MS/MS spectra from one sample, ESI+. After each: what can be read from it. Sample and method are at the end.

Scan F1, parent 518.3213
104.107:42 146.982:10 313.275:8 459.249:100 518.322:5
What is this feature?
Likely the lipid LPC 16:0 (C24H50NO7P, [M+Na]+). Retention time: 454 s.
Peaks: 518.322: C24H50NNaO7P+ (precursor) | 459.249: C21H41NaO7P+ (C3H9N lost) | 313.275: C19H37O3+ | 146.982: C2H5NaO4P+ | 104.107: C5H14NO+

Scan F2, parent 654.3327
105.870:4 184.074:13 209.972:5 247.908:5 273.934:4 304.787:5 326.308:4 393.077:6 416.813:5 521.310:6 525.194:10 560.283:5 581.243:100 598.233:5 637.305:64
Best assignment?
Ion C33H54NO8P2+, likely [M+NH4]+ of C33H50O8P2; structure open. A better scan would help confirm this. Retention time: 476 s.
Peaks: 637.305: C33H51O8P2+ (NH3 lost) | 581.243: C29H43O8P2+ (C4H11N lost) | 209.972: C4H6NO5P2+
Possible structures for C33H50O8P2 [M+NH4]+ (probability): CC(C)(C)c1ccc(OP2(=O)OCC3(CO2)COP(=O)(Oc2ccc(C(C)(C)C)cc2C(C)(C)C)OC3)c(C(C)(C)C)c1 (0.28) | other (0.72)

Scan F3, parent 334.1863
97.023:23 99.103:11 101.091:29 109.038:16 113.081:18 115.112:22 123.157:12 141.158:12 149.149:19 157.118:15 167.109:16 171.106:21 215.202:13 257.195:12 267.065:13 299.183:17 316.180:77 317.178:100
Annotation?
Composition C15H28NO7+; not identified further. A better scan would help confirm this. Retention time: 446 s.

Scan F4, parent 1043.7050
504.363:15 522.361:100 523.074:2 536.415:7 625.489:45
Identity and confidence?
Ion formula probably C52H105N2O14P2+. A better scan would help confirm this. Much of the strong signal is not assigned to this ion. Retention time: 471 s.

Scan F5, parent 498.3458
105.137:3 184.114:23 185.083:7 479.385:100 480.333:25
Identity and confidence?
Composition C24H51NO7P+; not identified further. What was isolated is the M+2 isotope of that ion. Retention time: 452 s.

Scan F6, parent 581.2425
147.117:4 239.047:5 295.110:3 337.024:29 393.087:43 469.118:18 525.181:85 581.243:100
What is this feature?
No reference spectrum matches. Candidate ion formulas, none certain: C29H43O8P2+, score 0.19. Mass differences fit C4H8 to 525.181. Low-mass fragments fit 147.117 C11H15+. Retention time: 482 s.

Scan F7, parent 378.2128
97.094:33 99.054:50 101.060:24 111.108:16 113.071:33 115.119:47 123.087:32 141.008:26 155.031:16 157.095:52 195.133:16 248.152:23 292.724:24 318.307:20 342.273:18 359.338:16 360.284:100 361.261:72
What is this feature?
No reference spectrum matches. Formula: undetermined. Low-mass fragments fit 113.071 C5H9N2O+. Retention time: 441 s.

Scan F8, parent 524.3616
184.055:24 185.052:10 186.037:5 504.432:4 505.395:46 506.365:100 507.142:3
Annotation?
Composition C26H53NO7P+; not identified further. What was isolated is the M+2 isotope of that ion. Retention time: 468 s.

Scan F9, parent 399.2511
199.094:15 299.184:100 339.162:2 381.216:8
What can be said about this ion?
Composition C18H40O7P+; not identified further. A better scan would help confirm this. Retention time: 510 s.

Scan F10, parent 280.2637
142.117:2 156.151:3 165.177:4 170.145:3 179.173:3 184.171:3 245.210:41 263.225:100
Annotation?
Ion formula probably C18H34NO+. Retention time: 504 s.

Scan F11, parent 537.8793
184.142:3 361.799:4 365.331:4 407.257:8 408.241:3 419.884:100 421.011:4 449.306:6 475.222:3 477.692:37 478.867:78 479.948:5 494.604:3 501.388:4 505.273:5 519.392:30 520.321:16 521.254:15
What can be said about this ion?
Reads as inorganic or metal-containing ion. A better scan would help confirm this. Retention time: 491 s.

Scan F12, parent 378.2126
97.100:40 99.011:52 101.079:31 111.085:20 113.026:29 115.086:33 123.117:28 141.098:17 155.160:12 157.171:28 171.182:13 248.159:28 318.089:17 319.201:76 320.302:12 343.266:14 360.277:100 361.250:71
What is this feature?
Ion formula probably C17H32NO8+. A better scan would help confirm this. Retention time: 512 s.

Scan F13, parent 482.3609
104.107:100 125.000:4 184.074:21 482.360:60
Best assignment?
Likely the lipid LPC O-16:0 (C24H52NO6P, [M+H]+). Retention time: 496 s.
Peaks: 482.360: C24H53NO6P+ (precursor) | 184.074: C5H15NO4P+ | 104.107: C5H14NO+

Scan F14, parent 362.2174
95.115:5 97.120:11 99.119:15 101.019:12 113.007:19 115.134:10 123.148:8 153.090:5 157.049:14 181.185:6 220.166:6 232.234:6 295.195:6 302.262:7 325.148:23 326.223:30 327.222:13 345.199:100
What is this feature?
Composition C17H32NO7+; not identified further. A better scan would help confirm this. Retention time: 474 s.

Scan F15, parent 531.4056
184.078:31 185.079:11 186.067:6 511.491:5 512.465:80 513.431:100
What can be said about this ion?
Ion formula probably C33H55O5+. A better scan would help confirm this. Much of the strong signal is not assigned to this ion. Retention time: 465 s.

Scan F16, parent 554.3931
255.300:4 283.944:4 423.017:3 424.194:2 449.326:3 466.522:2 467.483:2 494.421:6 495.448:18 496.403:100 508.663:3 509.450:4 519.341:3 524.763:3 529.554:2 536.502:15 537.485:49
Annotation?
Ion formula probably C26H57N3O7P+. A better scan would help confirm this. Retention time: 463 s.

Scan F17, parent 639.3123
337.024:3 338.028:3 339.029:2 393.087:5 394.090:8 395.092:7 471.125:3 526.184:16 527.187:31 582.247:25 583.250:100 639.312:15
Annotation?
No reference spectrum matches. Candidate ion formulas, none certain: C31H47N2O12+, score 0.13. Mass differences fit C4H8 to 583.250. Retention time: 478 s.

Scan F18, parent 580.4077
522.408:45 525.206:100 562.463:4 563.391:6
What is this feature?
Ion formula probably C28H59N3O7P+. A better scan would help confirm this. Much of the strong signal is not assigned to this ion. Retention time: 473 s.

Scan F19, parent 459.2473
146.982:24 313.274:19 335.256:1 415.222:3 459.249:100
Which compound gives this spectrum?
Tentatively C=COP(=O)(O)OCC(O)COC(=O)CCCCCCCCCCCCCCC or a related isomer (C21H41O7P, [M+Na]+). Retention time: 458 s.
Peaks: 459.249: C21H41NaO7P+ (precursor) | 415.222: C19H37NaO6P+ (C2H4O lost) | 313.274: C19H37O3+ | 146.982: C2H5NaO4P+
Possible structures for C21H41O7P [M+Na]+ (probability): C=COP(=O)(O)OCC(O)COC(=O)CCCCCCCCCCCCCCC (0.25) | CCCCCCCCCCCCCCCC(=O)OCC(O)COP1(=O)OCCO1 (in silico) (0.10) | other (0.65)

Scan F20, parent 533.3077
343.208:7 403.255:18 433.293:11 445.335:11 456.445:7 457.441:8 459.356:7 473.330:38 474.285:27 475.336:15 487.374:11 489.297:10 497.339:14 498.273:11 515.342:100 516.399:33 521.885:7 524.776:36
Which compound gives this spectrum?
Ion formula probably C28H46NaO8+. A better scan would help confirm this. Retention time: 509 s.

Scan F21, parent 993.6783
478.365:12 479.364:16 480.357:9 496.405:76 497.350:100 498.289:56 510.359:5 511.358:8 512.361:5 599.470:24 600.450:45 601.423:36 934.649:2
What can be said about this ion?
Ion formula probably C48H101N2O14P2+. What was isolated is the M+2 isotope of that ion. Retention time: 455 s.

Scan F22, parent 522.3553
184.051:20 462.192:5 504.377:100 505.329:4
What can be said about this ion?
Composition C26H53NO7P+; not identified further. A better scan would help confirm this. Much of the strong signal is not assigned to this ion. Retention time: 499 s.

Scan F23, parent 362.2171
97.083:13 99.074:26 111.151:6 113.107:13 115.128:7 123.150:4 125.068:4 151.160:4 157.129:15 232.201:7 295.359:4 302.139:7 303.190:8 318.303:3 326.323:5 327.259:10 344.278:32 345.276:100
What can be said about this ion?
Composition C17H32NO7+; not identified further. A better scan would help confirm this. Retention time: 512 s.

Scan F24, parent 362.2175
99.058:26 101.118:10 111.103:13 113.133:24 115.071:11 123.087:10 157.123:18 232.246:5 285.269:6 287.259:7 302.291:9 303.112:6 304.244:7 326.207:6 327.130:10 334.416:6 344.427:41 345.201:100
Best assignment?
Composition C17H32NO7+; not identified further. A better scan would help confirm this. Retention time: 447 s.

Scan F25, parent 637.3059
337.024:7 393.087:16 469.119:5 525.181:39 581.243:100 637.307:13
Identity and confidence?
Ion formula probably C33H51O8P2+. Another ion of the same compound would help confirm this. Retention time: 475 s.
Peaks: 637.307: C33H51O8P2+ (precursor) | 581.243: C29H43O8P2+ (C4H8 lost) | 525.181: C25H35O8P2+ | 469.119: C21H27O8P2+ | 393.087: C15H23O8P2+ | 337.024: C11H15O8P2+

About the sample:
Organism or sample type: Homo sapiens
Instrument: LTQ Velos ETD
Study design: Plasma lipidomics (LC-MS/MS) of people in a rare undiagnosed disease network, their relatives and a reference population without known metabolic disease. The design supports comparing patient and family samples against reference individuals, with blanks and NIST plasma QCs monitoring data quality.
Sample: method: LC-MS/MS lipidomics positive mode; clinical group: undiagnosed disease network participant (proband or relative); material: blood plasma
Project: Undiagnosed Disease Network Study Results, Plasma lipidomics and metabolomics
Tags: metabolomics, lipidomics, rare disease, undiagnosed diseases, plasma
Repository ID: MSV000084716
